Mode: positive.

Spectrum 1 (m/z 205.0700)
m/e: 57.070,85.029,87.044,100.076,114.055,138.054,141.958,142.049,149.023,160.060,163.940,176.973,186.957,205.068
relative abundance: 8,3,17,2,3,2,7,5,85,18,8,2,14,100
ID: Fragments with one fitting formula: 142.049 C6H8NO3+, 87.044 C4H7O2+, 57.070 C4H9+. Candidate ion formulas, none certain: C8H13O6+ (score 0.50, explains 42%). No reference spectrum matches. Observed at 2.3 min.

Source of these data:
Organisms in the study include: Bacteria, Fungi
Mass spectrometer: Q Exactive Plus
Run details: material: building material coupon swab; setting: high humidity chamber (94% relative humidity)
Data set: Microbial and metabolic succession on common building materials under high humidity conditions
Tags: metabolomics, built environment
